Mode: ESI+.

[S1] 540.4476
85.1014 17 C6H13+
89.0598 100
97.1013 6 C7H13+
111.1170 4 C8H15+
117.0911 5 C6H13O2+
133.0860 54
177.1123 16
285.2791 6 C18H37O2+
327.2014 7 C14H31O8+
523.4206 11 C28H59O8+
Interpretation: [M+NH4]+ of C28H58O8; a weak lead is CCCCCCCCCCCCCCOCCOCCOCCOCCOCCOCCOCCO or something close to it. Class: Organooxygen compounds. RT 11.3 min.
Chance of each structure for C28H58O8 [M+NH4]+: CCCCCCCCCCCCCCOCCOCCOCCOCCOCCOCCOCCO, p=0.53; not listed, p=0.47

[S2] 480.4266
85.1013 100 C6H13+
87.0805 42 C5H11O+
95.0856 18 C7H11+
97.1016 25 C7H13+
103.0756 67 C5H11O2+
109.1013 20 C8H13+
111.1170 24 C8H15+
271.2632 81
329.3052 30
463.3987 19 C26H55O6+
Interpretation: Likely formula C26H54O6 ([M+NH4]+, ion C26H58NO6+). RT 11.8 min.
Chance of each structure for C26H54O6 [M+NH4]+: CCCCCCCCCCCCOCCOCC(C)OCC(C)OCC(C)OCC(C)O (in silico), p=0.10; not listed, p=0.90

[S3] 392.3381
87.0442 36 C4H7O2+
99.1171 6 C7H15+
117.0548 11 C5H9O3+
128.1073 7
145.1223 40 C8H17O2+
159.1385 8 C9H19O2+
171.1380 100 C10H19O2+
213.1644 8 C16H21+
230.1750 7
392.3338 22 C21H46NO5+ precursor
Interpretation: Likely formula C21H42O5 ([M+NH4]+, ion C21H46NO5+). A better scan would help confirm this. RT 11.5 min.
Chance of each structure for C21H42O5 [M+NH4]+: CCCCCCCCCCCCCCOCCOCCOCC(=O)OC (in silico), p=0.12; not listed, p=0.88

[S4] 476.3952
81.0703 24 C6H9+
95.0857 24 C7H11+
97.0650 24 C6H9O+
107.0854 18 C8H11+
109.1012 19 C8H13+
111.1169 24 C8H15+
115.0754 100 C6H11O2+
147.1015 68 C7H15O3+
229.1434 68 C12H21O4+
259.1539 16 C13H23O5+
Interpretation: Likely formula C26H50O6 ([M+NH4]+, ion C26H54NO6+). RT 11.8 min.

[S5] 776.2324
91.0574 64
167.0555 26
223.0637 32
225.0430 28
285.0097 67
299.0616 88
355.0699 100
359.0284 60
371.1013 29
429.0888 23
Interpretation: Likely siloxane background ion. RT 12.7 min.

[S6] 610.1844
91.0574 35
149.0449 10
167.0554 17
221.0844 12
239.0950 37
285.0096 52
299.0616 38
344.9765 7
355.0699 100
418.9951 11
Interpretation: Likely siloxane background ion. RT 12.3 min.

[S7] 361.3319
85.1015 35 C6H13+
89.0599 100
107.0706 6 C4H11O3+
119.0857 39 C9H11+
120.0890 21
129.0185 35
133.0860 17
151.0966 31 C6H15O4+
185.0811 20
207.1384 8
Interpretation: [M+H]+ of C21H44O4; probably 2-[2-(2-pentadecoxyethoxy)ethoxy]ethanol, CCCCCCCCCCCCCCCOCCOCCOCCO or a near isomer. Class: Organooxygen compounds. RT 11.6 min.
Chance of each structure for C21H44O4 [M+H]+: 2-[2-(2-pentadecoxyethoxy)ethoxy]ethanol, CCCCCCCCCCCCCCCOCCOCCOCCO, p=0.71; not listed, p=0.29

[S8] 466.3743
85.1014 27 C6H13+
89.0599 100
105.0700 17 C8H9+
115.1119 26 C7H15O+
119.0856 22 C9H11+
133.0860 63
173.1538 32 C10H21O2+
201.1485 55 C11H21O3+
239.1488 34 C10H23O6+
435.3677 48
Interpretation: Likely formula C24H48O7 ([M+NH4]+, ion C24H52NO7+). RT 11.4 min.

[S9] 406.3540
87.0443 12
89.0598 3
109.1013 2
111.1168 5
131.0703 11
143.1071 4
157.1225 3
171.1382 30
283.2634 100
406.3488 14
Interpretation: Best ion formula, uncertain: C22H48NO5+. A better scan would help confirm this. Some main peaks are unassigned, so the spectrum may be mixed. RT 11.5 min.

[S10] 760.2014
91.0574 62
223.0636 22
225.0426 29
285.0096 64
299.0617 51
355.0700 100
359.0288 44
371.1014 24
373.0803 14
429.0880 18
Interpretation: Likely siloxane background ion. RT 12.8 min.

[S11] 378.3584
85.1015 15 C6H13+
87.0442 19 C4H7O2+
89.0598 50
117.0547 94 C5H9O3+
129.0183 100
151.0967 49 C6H15O4+
185.0811 71
191.1642 33 C10H23O3+
199.1481 18
347.3158 17 C20H43O4+
Interpretation: Likely formula C21H44O4 ([M+NH4]+, ion C21H48NO4+). Class: Organooxygen compounds. A better scan would help confirm this. RT 11.4 min.
Chance of each structure for C21H44O4 [M+NH4]+: 2-[2-(2-pentadecoxyethoxy)ethoxy]ethanol, CCCCCCCCCCCCCCCOCCOCCOCCO, p=0.41; not listed, p=0.59

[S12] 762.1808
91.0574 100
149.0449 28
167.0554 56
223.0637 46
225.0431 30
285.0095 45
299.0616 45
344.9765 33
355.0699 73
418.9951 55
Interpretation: Likely siloxane background ion. RT 12.1 min.

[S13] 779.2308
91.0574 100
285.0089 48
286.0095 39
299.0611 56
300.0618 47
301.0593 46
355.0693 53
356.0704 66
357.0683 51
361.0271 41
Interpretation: Formula: undetermined. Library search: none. RT 12.7 min.

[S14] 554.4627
81.0702 13 C6H9+
85.1013 40 C6H13+
89.0599 100
95.0493 12 C6H7O+
95.0856 18 C7H11+
111.1167 14 C8H15+
117.0913 13 C6H13O2+
131.1065 17 C7H15O2+
177.1125 14
257.2477 33 C16H33O2+
Interpretation: Likely formula C29H60O8 ([M+NH4]+, ion C29H64NO8+). Class: Organooxygen compounds. RT 11.4 min.
Chance of each structure for C29H60O8 [M+NH4]+: CCCCCCCCCCCCOCCOCCOCCOCCOCCOCCOCCOC(C)C, p=0.21; not listed, p=0.79

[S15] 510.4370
83.0859 17 C6H11+
85.1014 100 C6H13+
89.0599 90
97.1013 35 C7H13+
99.1170 21 C7H15+
111.1171 26 C8H15+
117.0910 24 C6H13O2+
175.1330 16 C9H19O3+
213.2220 22 C14H29O+
301.2739 38
Interpretation: [M+NH4]+ of C27H56O7; a weak lead is CCCCCCCCCCCCCCCOCCOCCOCCOCCOCCOCCO or something close to it. RT 11.4 min.

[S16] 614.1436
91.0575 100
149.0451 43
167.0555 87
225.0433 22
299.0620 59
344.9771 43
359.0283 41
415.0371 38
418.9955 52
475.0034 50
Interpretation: Likely siloxane background ion. RT 11.3 min.

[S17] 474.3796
81.0701 56 C6H9+
95.0856 83 C7H11+
97.1013 28 C7H13+
107.0858 26 C8H11+
109.1014 55 C8H13+
111.1169 35 C8H15+
123.1166 32 C9H15+
217.1954 52 C16H25+
235.2058 100 C16H27O+
253.2165 36 C16H29O2+
Interpretation: The ion is C26H52NO6+. A better scan would help confirm this. RT 11.7 min.

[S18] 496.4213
83.0859 4 C6H11+
85.1014 15 C6H13+
89.0599 100
97.1013 6 C7H13+
111.1167 4 C8H15+
133.0861 46
177.1124 15
283.1755 14 C12H27O7+
285.2782 4
479.3947 15 C26H55O7+
Interpretation: [M+NH4]+ of C26H54O7; a weak lead is 3,6,9,12,15,18-Hexaoxadotriacontan-1-ol, CCCCCCCCCCCCCCOCCOCCOCCOCCOCCOCCO or something close to it. Class: Organooxygen compounds. RT 11.3 min.
Chance of each structure for C26H54O7 [M+NH4]+: 3,6,9,12,15,18-Hexaoxadotriacontan-1-ol, CCCCCCCCCCCCCCOCCOCCOCCOCCOCCOCCO, p=0.59; not listed, p=0.41

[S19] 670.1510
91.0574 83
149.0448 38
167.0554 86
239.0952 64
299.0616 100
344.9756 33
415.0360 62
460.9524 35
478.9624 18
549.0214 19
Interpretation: Likely siloxane background ion. RT 12.7 min.

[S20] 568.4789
85.1013 100 C6H13+
89.0598 76
95.0856 19 C7H11+
97.1013 28 C7H13+
99.1169 18 C7H15+
111.1168 31 C8H15+
117.0911 19 C6H13O2+
175.1330 18 C9H19O3+
213.2218 27 C14H29O+
301.2740 49 C18H37O3+
Interpretation: [M+NH4]+ of C30H62O8; a weak lead is CCCCCCCCCCCCOCC(C)OCC(C)OCC(C)OCC(C)OCCOCCOCCO or something close to it. RT 11.6 min.

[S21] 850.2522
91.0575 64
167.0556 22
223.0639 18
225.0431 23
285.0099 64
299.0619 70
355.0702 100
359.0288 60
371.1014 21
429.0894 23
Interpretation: Likely siloxane background ion. RT 11.7 min.

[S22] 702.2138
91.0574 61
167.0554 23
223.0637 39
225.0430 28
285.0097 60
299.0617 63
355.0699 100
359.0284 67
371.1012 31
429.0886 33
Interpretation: Likely siloxane background ion. RT 12.0 min.

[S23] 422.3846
85.1014 22 C6H13+
89.0599 100
95.0858 24 C7H11+
117.0544 22 C5H9O3+
133.0859 41
140.1071 88
158.1176 43 C8H16NO2+
195.1227 52 C8H19O5+
391.3417 71 C22H47O5+
422.3821 65 C23H52NO5+ precursor
Interpretation: The ion is C23H52NO5+. Class: Organooxygen compounds. A better scan would help confirm this. RT 11.4 min.

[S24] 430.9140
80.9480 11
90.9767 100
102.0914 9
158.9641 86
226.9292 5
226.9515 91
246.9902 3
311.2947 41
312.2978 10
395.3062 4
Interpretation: Reads as salt cluster ion (C6H6O12Na7+). RT 13.1 min.

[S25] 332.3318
87.9771 8
91.0543 32 C7H7+
119.0856 26 C9H11+
152.9645 5
195.9705 28
212.2374 4 C14H30N+
213.9810 2
240.2687 21 C16H34N+
263.9580 7
332.3312 100 C23H42N+ precursor
Interpretation: [M]+ of C23H42N; a weak lead is Benzyl-dimethyl-tetradecylammonium, CCCCCCCCCCCCCC[N+](C)(C)Cc1ccccc1 or something close to it. RT 13.1 min.
Chance of each structure for C23H42N [M]+: Benzyl-dimethyl-tetradecylammonium, CCCCCCCCCCCCCC[N+](C)(C)Cc1ccccc1, p=0.53; not listed, p=0.47

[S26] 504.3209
85.1015 16 C6H13+
89.0599 89 C4H9O2+
97.1013 6 C7H13+
111.1169 5 C8H15+
133.0861 56 C6H13O3+
151.0965 5 C6H15O4+
177.1127 12 C8H17O4+
239.1491 23 C10H23O6+
257.2478 8 C16H33O2+
407.3372 100 C22H47O6+
Interpretation: [M+NH4]+ of C22H46O9S; probably C12-alkyl-5-ethoxy-sulfate, CCCCCCCCCCCCOCCOCCOCCOCCOCCOS(=O)(=O)O or a near isomer. Class: Organic sulfuric acids and derivatives. RT 11.5 min.
Chance of each structure for C22H46O9S [M+NH4]+: C12-alkyl-5-ethoxy-sulfate, CCCCCCCCCCCCOCCOCCOCCOCCOCCOS(=O)(=O)O, p=0.73; not listed, p=0.27

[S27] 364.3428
85.1014 38 C6H13+
87.0807 12 C5H11O+
89.0599 90
97.1014 7 C7H13+
103.0755 19 C5H11O2+
133.0858 17
151.0967 100 C6H15O4+
271.2635 13 C17H35O2+
304.2722 12
332.2670 41
Interpretation: Likely formula C20H42O4 ([M+NH4]+, ion C20H46NO4+). Class: Organooxygen compounds. RT 11.3 min.
Chance of each structure for C20H42O4 [M+NH4]+: 2-[2-(2-tetradecoxyethoxy)ethoxy]ethanol, CCCCCCCCCCCCCCOCCOCCOCCO, p=0.46; 2-[2-(2-tetradecan-2-yloxyethoxy)ethoxy]ethanol, CCCCCCCCCCCCC(C)OCCOCCOCCO, p=0.09; not listed, p=0.45

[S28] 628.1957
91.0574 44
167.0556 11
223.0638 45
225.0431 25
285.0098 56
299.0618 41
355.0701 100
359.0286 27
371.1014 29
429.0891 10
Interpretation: Likely siloxane background ion. RT 11.6 min.

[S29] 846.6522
101.0964 12 C6H13O+
115.1118 63 C7H15O+
117.0913 36 C6H13O2+
173.1539 100 C10H21O2+
175.1333 6 C9H19O3+
231.1962 13 C13H27O3+
358.2001 6
567.8938 7
719.7130 5
832.1810 6
Interpretation: Likely formula C43H88O14 ([M+NH4]+, ion C43H92NO14+). RT 11.5 min.
Chance of each structure for C43H88O14 [M+NH4]+: CCCCOCC(C)OCC(C)OCC(C)OCC(C)OCC(C)OCC(C)OCC(C)OCC(C)OCC(C)OCC(C)OCC(C)OCC(C)OCC(C)O (in silico), p=0.17; CCCCOC(C)COC(C)COC(C)COC(C)COC(C)COC(C)COC(C)COC(C)COC(C)COC(C)COC(C)COC(C)COC(C)CO, p=0.09; not listed, p=0.74

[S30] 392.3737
85.1012 20 C6H13+
89.0598 100
107.0700 5 C4H11O3+
133.0859 27
149.0233 14
150.0268 7
151.0965 69 C6H15O4+
185.0819 5
270.7589 5
375.3484 12
Interpretation: [M+NH4]+ of C22H46O4; probably 2-[2-(2-hexadecoxyethoxy)ethoxy]ethanol, CCCCCCCCCCCCCCCCOCCOCCOCCO or a near isomer. Class: Organooxygen compounds. RT 12.0 min.
Chance of each structure for C22H46O4 [M+NH4]+: 2-[2-(2-hexadecoxyethoxy)ethoxy]ethanol, CCCCCCCCCCCCCCCCOCCOCCOCCO, p=0.71; not listed, p=0.29

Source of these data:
Source given for the study: environmental samples
MS platform: Q Exactive
Preparation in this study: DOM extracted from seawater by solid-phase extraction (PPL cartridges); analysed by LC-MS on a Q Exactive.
Method: Q Exactive LC-MS
Setting: coral reef
Material: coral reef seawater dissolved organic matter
Extract: solid-phase extraction (PPL)
Study: DOM - Curacao Coral Reef
Accession: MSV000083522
